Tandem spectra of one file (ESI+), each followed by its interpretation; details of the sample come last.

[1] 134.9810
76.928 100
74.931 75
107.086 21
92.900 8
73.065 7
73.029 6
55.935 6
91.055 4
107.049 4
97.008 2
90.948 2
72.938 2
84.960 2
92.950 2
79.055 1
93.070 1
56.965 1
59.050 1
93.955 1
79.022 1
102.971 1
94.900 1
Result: Likely inorganic or metal-containing ion. Estimated probability 0.80. Eluted at 0.1 min.

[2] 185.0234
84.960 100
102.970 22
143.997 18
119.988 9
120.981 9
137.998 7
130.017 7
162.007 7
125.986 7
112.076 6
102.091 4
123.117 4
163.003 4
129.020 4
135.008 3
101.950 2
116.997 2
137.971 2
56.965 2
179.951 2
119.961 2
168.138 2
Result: Likely calcium adduct ion: CaC5H9N2O3+. Estimated probability 0.93. Eluted at 0.3 min.

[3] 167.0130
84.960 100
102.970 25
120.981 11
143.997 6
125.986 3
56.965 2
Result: Likely calcium adduct ion: CaC5H7N2O2+. Estimated probability 0.89. Eluted at 0.3 min.

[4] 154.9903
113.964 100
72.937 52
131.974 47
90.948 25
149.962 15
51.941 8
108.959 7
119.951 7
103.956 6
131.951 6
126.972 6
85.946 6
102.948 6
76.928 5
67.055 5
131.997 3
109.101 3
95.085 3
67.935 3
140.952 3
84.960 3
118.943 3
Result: Likely inorganic or metal-containing ion. Estimated probability 0.80. Eluted at 0.2 min.

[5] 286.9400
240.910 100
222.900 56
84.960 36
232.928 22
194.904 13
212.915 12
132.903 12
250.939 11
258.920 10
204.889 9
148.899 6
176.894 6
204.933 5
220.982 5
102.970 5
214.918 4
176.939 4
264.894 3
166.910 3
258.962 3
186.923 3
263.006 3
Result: Likely inorganic or metal-containing ion. Estimated probability 0.80. Eluted at 0.3 min.

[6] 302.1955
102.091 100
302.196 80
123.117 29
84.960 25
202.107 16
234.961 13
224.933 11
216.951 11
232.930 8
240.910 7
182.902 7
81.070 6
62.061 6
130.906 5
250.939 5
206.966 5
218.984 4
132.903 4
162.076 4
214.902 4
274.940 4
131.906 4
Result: Tentative composition C15H28NO5+. Estimated probability 0.62. Eluted at 0.3 min.
Peak assignments: m/z 302.196 precursor | m/z 202.107 C9H16NO4+ | m/z 162.076 C6H12NO4+ | m/z 123.117 C9H15+ | m/z 102.091 C5H12NO+ | m/z 81.070 C6H9+ | m/z 62.061 C2H8NO+

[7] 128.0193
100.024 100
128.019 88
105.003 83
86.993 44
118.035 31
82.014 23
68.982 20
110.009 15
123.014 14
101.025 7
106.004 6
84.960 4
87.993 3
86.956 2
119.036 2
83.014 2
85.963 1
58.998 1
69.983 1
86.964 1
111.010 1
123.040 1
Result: Likely magnesium adduct ion: MgC3H6NO3+. Estimated probability 0.73. Eluted at 0.2 min.

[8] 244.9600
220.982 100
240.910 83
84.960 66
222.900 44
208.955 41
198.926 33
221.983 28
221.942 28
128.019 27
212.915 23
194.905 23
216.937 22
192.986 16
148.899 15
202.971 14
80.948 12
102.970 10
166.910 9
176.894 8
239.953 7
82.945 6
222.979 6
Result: Likely inorganic or metal-containing ion. Estimated probability 0.65. Eluted at 0.3 min.

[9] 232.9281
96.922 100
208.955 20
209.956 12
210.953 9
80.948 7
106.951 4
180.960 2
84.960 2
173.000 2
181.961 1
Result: Likely inorganic or metal-containing ion. This scan alone may not settle the call. Estimated probability 0.78. Eluted at 0.2 min.

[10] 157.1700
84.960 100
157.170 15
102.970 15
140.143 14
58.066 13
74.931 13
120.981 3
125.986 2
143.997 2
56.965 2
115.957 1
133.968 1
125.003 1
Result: Composition C9H21N2+; not identified further. Much of the strong signal is not assigned to this ion. Eluted at 0.3 min.

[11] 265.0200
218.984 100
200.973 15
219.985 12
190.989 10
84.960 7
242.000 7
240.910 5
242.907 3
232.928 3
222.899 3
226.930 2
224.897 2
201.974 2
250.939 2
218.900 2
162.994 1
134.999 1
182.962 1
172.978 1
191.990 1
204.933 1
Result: Likely inorganic or metal-containing ion. Estimated probability 0.80. Eluted at 0.3 min.

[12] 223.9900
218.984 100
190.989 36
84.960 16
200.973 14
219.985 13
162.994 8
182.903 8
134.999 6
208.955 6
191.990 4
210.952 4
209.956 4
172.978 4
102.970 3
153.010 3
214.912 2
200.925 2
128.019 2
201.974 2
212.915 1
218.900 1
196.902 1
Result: Likely metal adduct ion. Estimated probability 0.58. Eluted at 0.3 min.

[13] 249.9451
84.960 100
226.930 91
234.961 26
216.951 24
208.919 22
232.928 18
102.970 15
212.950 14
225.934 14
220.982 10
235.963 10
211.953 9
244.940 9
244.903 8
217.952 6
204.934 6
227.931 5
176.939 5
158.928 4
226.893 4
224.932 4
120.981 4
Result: Likely inorganic or metal-containing ion. Estimated probability 0.80. Eluted at 0.3 min.

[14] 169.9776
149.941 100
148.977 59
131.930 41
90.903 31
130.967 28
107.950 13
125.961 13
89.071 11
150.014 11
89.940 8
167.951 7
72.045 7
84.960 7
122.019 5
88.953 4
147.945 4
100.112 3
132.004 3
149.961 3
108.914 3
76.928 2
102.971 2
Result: Likely inorganic or metal-containing ion. Estimated probability 0.80. Eluted at 0.2 min.

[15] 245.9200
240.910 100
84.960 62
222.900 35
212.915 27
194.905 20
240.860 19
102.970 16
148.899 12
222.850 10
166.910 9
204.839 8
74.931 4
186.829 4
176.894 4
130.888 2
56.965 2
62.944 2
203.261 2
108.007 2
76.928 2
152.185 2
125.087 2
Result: Likely inorganic or metal-containing ion. Estimated probability 0.80. Eluted at 0.2 min.

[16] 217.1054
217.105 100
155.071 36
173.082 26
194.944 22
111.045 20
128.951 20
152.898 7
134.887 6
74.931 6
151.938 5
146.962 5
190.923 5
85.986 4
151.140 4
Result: Tentative composition C9H14N4NaO+. Eluted at 0.2 min.

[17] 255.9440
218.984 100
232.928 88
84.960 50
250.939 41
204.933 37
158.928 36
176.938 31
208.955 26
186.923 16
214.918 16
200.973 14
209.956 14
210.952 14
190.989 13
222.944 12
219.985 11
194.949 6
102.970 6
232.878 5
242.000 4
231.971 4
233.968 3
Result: Likely inorganic or metal-containing ion. Estimated probability 0.80. Eluted at 0.3 min.

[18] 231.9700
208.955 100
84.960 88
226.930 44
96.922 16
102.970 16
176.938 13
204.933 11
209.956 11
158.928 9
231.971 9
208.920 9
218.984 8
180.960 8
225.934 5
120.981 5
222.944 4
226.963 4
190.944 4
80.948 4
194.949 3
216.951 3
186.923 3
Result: Likely inorganic or metal-containing ion. Estimated probability 0.80. Eluted at 0.3 min.

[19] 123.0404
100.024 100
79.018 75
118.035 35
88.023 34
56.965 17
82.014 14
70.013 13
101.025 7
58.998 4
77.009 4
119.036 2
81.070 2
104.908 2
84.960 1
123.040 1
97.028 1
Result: Likely magnesium adduct ion: MgC4H7N2O+. This scan alone may not settle the call. Estimated probability 0.85. Eluted at 0.3 min.

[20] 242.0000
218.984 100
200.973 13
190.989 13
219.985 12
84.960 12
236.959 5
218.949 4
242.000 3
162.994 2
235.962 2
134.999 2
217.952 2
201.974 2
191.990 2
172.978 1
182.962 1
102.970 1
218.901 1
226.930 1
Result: Likely inorganic or metal-containing ion. Estimated probability 0.80. Eluted at 0.3 min.

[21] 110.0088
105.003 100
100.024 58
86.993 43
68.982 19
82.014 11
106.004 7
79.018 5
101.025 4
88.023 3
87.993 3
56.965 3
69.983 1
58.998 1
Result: Likely magnesium adduct ion: MgC3H4NO2+. Estimated probability 0.96. Eluted at 0.2 min.

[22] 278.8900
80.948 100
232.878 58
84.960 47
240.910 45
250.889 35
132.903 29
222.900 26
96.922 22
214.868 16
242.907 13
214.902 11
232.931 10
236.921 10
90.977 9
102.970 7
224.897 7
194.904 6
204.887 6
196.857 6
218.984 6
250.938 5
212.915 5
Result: Likely inorganic or metal-containing ion. Estimated probability 0.80. Eluted at 0.3 min.

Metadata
Source given for the study: environmental samples
MS platform: Q Exactive
Preparation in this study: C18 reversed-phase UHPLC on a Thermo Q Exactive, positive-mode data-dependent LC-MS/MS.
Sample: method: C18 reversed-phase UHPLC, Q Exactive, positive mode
Data set: EMP 500 Metabolomics
